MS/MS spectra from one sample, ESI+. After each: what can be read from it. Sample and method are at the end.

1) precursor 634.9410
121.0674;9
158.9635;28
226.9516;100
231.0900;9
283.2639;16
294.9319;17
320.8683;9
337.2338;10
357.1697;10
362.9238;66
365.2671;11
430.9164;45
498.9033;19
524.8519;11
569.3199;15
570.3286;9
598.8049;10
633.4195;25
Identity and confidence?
Reads as inorganic or metal-containing ion. A better scan would help confirm this. Confidence 0.76. Observed at 11.9 min.

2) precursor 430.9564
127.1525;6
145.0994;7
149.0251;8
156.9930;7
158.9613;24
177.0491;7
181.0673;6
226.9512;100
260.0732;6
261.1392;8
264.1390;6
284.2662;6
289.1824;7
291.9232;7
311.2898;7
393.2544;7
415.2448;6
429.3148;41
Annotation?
Reads as inorganic or metal-containing ion. A better scan would help confirm this. Confidence 0.77. Observed at 11.0 min.

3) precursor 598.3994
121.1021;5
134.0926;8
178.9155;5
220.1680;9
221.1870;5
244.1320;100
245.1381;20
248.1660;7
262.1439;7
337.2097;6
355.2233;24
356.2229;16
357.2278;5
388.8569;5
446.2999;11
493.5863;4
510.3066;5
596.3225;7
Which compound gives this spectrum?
Best ion formula, uncertain: C30H57NNaO9+. Another ion of the same compound would help confirm this. Confidence 0.54. Observed at 5.5 min.
Peaks:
  121.1021 C9H13+
  134.0926 C7H13NNa+
  221.1870 C13H26NaO+
  248.1660 C15H22NO2+
  510.3066 C25H45NNaO8+ loss of C5H12O

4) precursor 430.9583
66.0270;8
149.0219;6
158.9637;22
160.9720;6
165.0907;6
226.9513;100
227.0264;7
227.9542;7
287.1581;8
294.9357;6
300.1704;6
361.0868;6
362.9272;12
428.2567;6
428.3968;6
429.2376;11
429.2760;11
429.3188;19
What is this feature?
Reads as inorganic or metal-containing ion. A better scan would help confirm this. Confidence 0.51. Observed at 12.0 min.

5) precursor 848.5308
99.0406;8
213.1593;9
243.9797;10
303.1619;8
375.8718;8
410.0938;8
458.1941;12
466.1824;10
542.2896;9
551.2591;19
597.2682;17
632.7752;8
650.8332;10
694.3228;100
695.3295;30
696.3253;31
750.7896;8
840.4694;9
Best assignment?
Best ion formula, uncertain: C48H75NNaO10+. Another ion of the same compound would help confirm this. Observed at 6.4 min.

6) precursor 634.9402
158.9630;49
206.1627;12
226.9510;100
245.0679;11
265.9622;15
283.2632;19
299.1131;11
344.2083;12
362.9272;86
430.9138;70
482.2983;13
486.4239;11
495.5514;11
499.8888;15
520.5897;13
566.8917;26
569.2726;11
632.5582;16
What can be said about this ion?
Reads as inorganic or metal-containing ion. A better scan would help confirm this. Confidence 0.68. Observed at 11.4 min.

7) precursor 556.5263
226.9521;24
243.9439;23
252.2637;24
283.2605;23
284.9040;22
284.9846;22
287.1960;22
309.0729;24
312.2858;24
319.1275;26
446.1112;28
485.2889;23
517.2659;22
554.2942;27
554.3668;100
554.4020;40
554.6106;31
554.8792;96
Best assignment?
Best ion formula, uncertain: C34H70NO4+. A better scan would help confirm this. Observed at 12.0 min.

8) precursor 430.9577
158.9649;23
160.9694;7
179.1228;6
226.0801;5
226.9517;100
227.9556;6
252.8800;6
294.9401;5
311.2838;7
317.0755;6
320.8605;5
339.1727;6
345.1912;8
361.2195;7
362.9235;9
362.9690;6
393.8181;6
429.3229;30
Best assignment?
Reads as inorganic or metal-containing ion. A better scan would help confirm this. Confidence 0.58. Observed at 11.6 min.

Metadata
Species: Cyanobacteria
MS platform: maXis
Preparation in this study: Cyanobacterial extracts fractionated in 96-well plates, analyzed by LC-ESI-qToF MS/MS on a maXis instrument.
Method: LC-ESI-qToF MS/MS, maXis
Data set: Cyanobacteria
